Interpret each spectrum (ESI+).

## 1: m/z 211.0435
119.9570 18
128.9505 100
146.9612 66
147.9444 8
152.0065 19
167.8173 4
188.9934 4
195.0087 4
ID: Likely inorganic or metal-containing ion. Retention 8.9 min.

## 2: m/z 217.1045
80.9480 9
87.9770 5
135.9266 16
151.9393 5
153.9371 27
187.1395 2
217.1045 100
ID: Likely inorganic or metal-containing ion. Retention 8.9 min.

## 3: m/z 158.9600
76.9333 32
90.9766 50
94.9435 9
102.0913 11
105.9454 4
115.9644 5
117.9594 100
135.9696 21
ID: Likely inorganic or metal-containing ion. Retention 8.7 min.

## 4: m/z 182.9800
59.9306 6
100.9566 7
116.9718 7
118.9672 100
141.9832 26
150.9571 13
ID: Likely inorganic or metal-containing ion. Retention 8.8 min.

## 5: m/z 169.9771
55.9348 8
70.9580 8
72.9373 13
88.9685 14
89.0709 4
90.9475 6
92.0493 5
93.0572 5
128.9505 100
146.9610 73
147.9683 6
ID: Likely inorganic or metal-containing ion. Retention 8.7 min.

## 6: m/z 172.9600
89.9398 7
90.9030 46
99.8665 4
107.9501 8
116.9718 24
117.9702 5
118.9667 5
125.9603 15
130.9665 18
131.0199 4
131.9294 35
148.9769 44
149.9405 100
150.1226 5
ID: Likely inorganic or metal-containing ion. This scan alone may not settle the call. Retention 8.8 min.

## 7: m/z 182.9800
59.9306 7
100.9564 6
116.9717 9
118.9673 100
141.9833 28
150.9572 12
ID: Likely inorganic or metal-containing ion. Retention 8.6 min.

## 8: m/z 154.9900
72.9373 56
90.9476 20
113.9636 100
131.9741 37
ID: Likely inorganic or metal-containing ion. Retention 8.7 min.

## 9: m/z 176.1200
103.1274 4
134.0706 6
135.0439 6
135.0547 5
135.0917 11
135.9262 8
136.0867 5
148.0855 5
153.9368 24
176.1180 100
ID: Fragments with one fitting formula: 135.0917 C8H11N2+. Retention 8.9 min.

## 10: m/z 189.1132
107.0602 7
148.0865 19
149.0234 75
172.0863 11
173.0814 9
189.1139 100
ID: C10H13N4+; most likely C10H12N4 as [M+H]+. No structure assigned. Retention 8.6 min.

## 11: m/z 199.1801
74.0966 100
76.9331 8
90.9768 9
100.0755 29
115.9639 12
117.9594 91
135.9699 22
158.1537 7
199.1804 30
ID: C11H23N2O+; most likely C11H22N2O as [M+H]+. No structure assigned. Class: Organic carbonic acids and derivatives. Retention 8.7 min.
Annotated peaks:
199.1804 C11H23N2O+ precursor
158.1537 C9H20NO+ loss of C2H3N
100.0755 C5H10NO+ loss of C6H13N
74.0966 C4H12N+ loss of C7H11NO
Ranked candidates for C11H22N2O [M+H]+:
3-cyclohexyl-1,1-diethylurea, CCN(CC)C(=O)NC1CCCCC1, p=0.49
none of these, p=0.51

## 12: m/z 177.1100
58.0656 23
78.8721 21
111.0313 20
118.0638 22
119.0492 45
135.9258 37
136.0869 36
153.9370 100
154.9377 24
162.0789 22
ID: Fragments with one fitting formula: 58.0656 C3H8N+. Retention 8.6 min.

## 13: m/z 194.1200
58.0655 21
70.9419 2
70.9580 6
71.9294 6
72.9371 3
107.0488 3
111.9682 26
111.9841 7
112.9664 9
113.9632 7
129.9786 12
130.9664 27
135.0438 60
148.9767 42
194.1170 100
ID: C11H16NO2+; most likely C11H15NO2 as [M+H]+. No structure assigned. Retention 8.9 min.

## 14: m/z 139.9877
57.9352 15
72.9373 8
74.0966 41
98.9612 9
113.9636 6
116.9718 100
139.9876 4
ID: Likely inorganic or metal-containing ion. This scan alone may not settle the call. Retention 8.6 min.

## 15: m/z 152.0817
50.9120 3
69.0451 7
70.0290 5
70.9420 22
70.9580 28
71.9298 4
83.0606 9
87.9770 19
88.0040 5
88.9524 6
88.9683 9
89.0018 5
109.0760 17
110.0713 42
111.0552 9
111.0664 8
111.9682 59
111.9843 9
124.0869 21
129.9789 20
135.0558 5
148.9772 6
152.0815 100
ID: C7H10N3O+; most likely C7H9N3O as [M+H]+. No structure assigned. Retention 8.8 min.

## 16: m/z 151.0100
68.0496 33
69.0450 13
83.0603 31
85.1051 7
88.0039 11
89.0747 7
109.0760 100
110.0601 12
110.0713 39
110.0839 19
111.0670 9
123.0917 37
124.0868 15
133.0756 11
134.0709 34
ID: No confident match or formula. Retention 8.8 min.

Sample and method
Source: Rattus norvegicus
Instrument: Q Exactive
Method: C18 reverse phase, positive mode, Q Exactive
Material: cecum
Extract: 50% MeOH
Setting: site NY
Data set: CMI - SEED - Cecum Metabolomics
Repository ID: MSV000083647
